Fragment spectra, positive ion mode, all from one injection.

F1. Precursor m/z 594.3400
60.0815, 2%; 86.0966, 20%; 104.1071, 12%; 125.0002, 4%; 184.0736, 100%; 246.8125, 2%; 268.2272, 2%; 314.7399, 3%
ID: Tentative composition C28H53NO10P+. Confidence 0.74. RT = 360 s.
Peaks:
  m/z 184.0736 C5H15NO4P+
  m/z 104.1071 C5H14NO+
  m/z 86.0966 C5H12N+

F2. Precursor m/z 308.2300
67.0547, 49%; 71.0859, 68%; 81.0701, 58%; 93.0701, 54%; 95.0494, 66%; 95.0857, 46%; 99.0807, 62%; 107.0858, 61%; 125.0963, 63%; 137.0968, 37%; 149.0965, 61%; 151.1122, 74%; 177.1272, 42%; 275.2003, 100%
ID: Small ions: 125.0963 C8H13O+, 107.0858 C8H11+, 99.0807 C6H11O+, 95.0857 C7H11+, 95.0494 C6H7O+, 93.0701 C7H9+, 81.0701 C6H9+, 71.0859 C5H11+, 67.0547 C5H7+. Formula: undetermined. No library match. RT = 360 s

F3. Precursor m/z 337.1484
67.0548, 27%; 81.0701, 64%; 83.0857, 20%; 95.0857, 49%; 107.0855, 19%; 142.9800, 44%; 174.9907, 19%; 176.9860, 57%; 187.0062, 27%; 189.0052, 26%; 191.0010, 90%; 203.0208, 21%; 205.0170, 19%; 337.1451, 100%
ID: Small ions: 107.0855 C8H11+, 95.0857 C7H11+, 83.0857 C6H11+, 81.0701 C6H9+, 67.0548 C5H7+. Formula: undetermined. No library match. RT = 362 s

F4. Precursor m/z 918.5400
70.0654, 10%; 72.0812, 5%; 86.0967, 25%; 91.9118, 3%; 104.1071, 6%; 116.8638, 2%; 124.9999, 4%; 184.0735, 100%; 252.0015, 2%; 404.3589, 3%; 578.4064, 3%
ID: Small ions: 104.1071 C5H14NO+, 86.0967 C5H12N+, 70.0654 C4H8N+. Formula: undetermined. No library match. RT = 364 s

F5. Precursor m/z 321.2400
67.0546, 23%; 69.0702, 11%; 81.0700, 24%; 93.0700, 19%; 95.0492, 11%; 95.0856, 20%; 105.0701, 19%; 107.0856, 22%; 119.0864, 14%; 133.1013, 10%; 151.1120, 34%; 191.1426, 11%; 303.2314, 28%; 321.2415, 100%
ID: Tentative composition C18H34NaO3+. This spectrum alone may not be enough to confirm it. Confidence 0.58. RT = 366 s.
Peaks:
  m/z 321.2415 C18H34NaO3+ (precursor)
  m/z 151.1120 C10H15O+
  m/z 133.1013 C10H13+
  m/z 119.0864 C9H11+
  m/z 107.0856 C8H11+
  m/z 105.0701 C8H9+
  m/z 95.0856 C7H11+
  m/z 95.0492 C6H7O+
  m/z 93.0700 C7H9+
  m/z 81.0700 C6H9+
  m/z 69.0702 C5H9+
  m/z 67.0546 C5H7+

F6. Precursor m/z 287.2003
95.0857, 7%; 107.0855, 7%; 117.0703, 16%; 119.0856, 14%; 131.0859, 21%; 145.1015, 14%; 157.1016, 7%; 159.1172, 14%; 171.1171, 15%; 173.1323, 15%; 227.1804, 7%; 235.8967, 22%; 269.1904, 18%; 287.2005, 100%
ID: The ion is C19H27O2+. Confidence 0.99. RT = 369 s.
Peaks:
  m/z 287.2005 C19H27O2+ (precursor)
  m/z 269.1904 C19H25O+
  m/z 227.1804 C17H23+
  m/z 173.1323 C13H17+
  m/z 171.1171 C13H15+
  m/z 159.1172 C12H15+
  m/z 157.1016 C12H13+
  m/z 145.1015 C11H13+
  m/z 131.0859 C10H11+
  m/z 119.0856 C9H11+
  m/z 117.0703 C9H9+
  m/z 107.0855 C8H11+
  m/z 95.0857 C7H11+

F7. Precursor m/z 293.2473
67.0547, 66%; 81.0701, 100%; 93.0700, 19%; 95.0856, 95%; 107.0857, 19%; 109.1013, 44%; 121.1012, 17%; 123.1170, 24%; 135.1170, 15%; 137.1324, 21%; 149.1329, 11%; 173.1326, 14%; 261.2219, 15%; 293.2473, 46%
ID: A weak lead: FA 18:3 methyl ester, C19H32O2, [M+H]+. Confidence 0.59. RT = 379 s.
Peaks:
  m/z 293.2473 C19H33O2+ (precursor)
  m/z 261.2219 C18H29O+
  m/z 149.1329 C11H17+
  m/z 137.1324 C10H17+
  m/z 135.1170 C10H15+
  m/z 123.1170 C9H15+
  m/z 121.1012 C9H13+
  m/z 109.1013 C8H13+
  m/z 107.0857 C8H11+
  m/z 95.0856 C7H11+
  m/z 93.0700 C7H9+
  m/z 81.0701 C6H9+
  m/z 67.0547 C5H7+

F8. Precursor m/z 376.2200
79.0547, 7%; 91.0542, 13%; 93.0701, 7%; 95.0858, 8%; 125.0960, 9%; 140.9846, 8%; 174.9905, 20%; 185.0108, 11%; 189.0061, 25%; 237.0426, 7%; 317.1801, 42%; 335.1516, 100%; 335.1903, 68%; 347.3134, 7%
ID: Small ions: 125.0960 C8H13O+, 95.0858 C7H11+, 93.0701 C7H9+, 91.0542 C7H7+, 79.0547 C6H7+. Formula: undetermined. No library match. RT = 381 s

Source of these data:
Sample origin: Mus musculus
Instrument: Q Exactive
Preparation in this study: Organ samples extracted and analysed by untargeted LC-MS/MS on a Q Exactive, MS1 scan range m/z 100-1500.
Sample metadata: sex: female; material: heart
Title: ABX 3D Mouse Plates 22-28
